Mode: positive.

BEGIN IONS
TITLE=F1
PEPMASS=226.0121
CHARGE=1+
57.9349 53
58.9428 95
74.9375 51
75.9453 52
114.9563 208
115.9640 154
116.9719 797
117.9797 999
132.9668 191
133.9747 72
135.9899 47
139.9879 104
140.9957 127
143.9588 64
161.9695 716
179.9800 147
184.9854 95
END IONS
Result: Reads as inorganic or metal-containing ion. It comes off at 6.8 min.

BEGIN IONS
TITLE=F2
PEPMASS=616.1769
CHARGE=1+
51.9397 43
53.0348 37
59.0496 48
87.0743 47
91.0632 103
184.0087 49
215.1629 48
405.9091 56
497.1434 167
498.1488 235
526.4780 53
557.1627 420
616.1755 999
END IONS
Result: Fragments with one fitting formula: 59.0496 C3H7O+. Ranked ion formulas (unconfirmed): C28H30N3O13+ 0.18. It comes off at 6.8 min.

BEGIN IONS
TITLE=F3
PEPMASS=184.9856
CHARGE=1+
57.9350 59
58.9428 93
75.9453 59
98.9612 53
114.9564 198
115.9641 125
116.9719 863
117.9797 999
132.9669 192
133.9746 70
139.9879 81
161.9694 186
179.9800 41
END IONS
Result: Reads as inorganic or metal-containing ion. It comes off at 6.8 min.

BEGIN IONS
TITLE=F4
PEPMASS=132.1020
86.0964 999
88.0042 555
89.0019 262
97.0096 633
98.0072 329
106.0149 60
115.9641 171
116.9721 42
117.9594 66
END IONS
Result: Precursor loses CH2O2 to 86.0964. C6H14NO2+; most likely C6H13NO2 as [M+H]+. No structure assigned. Some main peaks are unassigned, so the spectrum may be mixed. It comes off at 6.8 min.

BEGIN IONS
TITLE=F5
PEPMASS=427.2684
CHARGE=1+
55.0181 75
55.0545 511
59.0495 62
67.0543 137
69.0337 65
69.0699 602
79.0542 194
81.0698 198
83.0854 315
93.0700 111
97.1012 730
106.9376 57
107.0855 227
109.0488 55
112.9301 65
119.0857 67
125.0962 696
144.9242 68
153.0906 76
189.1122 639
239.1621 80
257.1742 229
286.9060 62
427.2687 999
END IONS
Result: Peaks explained: 189.1122 C9H17O4+, 125.0962 C8H13O+, 97.1012 C7H13+, 83.0854 C6H11+, 69.0699 C5H9+, 55.0545 C4H7+. Tentative composition C23H39O7+. It comes off at 6.8 min.

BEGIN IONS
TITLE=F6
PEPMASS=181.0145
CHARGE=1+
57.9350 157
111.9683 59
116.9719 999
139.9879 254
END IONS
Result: Reads as inorganic or metal-containing ion. It comes off at 6.8 min.

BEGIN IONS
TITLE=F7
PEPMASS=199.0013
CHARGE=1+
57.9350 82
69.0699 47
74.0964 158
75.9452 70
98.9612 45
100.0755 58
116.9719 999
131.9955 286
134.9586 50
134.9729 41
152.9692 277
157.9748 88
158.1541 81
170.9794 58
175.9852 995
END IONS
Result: Reads as inorganic or metal-containing ion. It comes off at 6.8 min.

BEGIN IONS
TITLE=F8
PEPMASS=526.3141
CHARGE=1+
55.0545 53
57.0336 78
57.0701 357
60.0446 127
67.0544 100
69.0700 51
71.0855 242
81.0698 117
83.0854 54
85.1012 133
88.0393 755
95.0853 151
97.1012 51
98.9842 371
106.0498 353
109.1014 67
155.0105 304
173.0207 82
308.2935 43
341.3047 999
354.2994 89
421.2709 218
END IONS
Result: Peaks explained: 341.3047 C21H41O3+, 98.9842 H4O4P+, 88.0393 C3H6NO2+, 57.0701 C4H9+. Tentatively the lipid LPS 18:0 (C24H48NO9P, [M+H]+). It comes off at 6.8 min.

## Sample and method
Organism or sample type: Mus musculus
Instrument: Q Exactive
Material: blood serum
Extract: 70% methanol
Data set: BAAT knockout mouse metabolome
Tags: Mouse, bile acid, BAAT
Accession: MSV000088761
